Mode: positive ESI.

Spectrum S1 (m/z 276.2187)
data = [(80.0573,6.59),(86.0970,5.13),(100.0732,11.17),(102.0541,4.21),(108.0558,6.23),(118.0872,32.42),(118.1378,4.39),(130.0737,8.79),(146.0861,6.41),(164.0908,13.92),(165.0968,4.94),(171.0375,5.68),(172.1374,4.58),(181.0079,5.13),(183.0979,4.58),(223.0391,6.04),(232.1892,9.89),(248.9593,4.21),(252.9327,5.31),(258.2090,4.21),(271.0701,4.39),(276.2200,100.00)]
Losses from the precursor: H2O to 258.2090. By mass alone: 86.0970 C5H12N+. Possible markers: 86.0970 (leucine or isoleucine immonium). Eluted at 3.2 min.

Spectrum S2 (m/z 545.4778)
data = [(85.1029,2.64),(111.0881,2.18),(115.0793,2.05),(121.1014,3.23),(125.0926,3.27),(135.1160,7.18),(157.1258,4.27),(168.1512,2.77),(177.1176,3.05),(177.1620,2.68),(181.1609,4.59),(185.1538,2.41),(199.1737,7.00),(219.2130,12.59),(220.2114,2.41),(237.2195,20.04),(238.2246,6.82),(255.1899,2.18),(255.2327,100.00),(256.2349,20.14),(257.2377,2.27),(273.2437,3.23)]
Formula candidates: C32H65O6+ 0.51. If right, neutral C32H64O6, [M+H]+. Assuming C32H65O6+: peaks explained: 255.2327 C16H31O2+, 237.2195 C16H29O+, 135.1160 C10H15+. Eluted at 5.8 min.

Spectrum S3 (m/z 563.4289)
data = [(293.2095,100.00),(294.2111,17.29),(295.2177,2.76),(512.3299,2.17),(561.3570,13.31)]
Tentative composition C32H60NaO6+. Eluted at 6.0 min.

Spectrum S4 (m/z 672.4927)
data = [(85.1034,13.46),(87.0444,14.06,"C4H7O2+"),(89.0592,10.10,"C4H9O2+"),(133.0849,16.43),(167.1158,8.32),(177.1162,7.92),(179.1054,7.72,"C11H15O2+"),(227.2012,14.06,"C14H27O2+"),(241.2169,100.00,"C15H29O2+"),(242.2172,16.43),(277.2086,10.89),(303.2355,14.86),(309.1843,8.72,"C21H25O2+"),(325.2731,11.68,"C20H37O3+"),(552.2466,10.10),(579.3309,8.32),(652.4556,10.89),(655.4571,13.46),(656.4603,7.92,"C32H66NO12+ loss of CH4"),(669.9791,9.90),(670.4488,17.22),(670.5146,8.72)]
Tentative composition C33H70NO12+. This spectrum alone may not be enough to confirm it. Eluted at 6.6 min.
Possible structures for C33H66O12 [M+NH4]+ (probability): CCCCCCCCCCCCCOCCOCCOCCOCCOCCOCCOCCOCCOCCOCC(=O)O: 0.33 | not listed: 0.67

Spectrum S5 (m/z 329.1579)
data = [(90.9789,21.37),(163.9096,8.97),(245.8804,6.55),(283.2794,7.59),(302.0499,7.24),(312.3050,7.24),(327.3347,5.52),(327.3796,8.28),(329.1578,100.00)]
Tentatively Propentofylline, CCCn1cnc2c1c(=O)n(CCCCC(C)=O)c(=O)n2C (C15H22N4O3, [M+Na]+). Eluted at 9.6 min.

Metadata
Organism or sample type: Homo sapiens
Acquired on: maXis impact HD
Preparation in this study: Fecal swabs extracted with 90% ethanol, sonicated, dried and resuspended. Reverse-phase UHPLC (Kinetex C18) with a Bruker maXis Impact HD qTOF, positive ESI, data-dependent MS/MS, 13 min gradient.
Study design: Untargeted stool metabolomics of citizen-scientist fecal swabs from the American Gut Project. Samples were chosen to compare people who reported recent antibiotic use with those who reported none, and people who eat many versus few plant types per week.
Extract: 90% ethanol-water
Method: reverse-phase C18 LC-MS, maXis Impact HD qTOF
Material: stool (fecal swab)
Title: American Gut Phase 1 - Metabolomics
Repository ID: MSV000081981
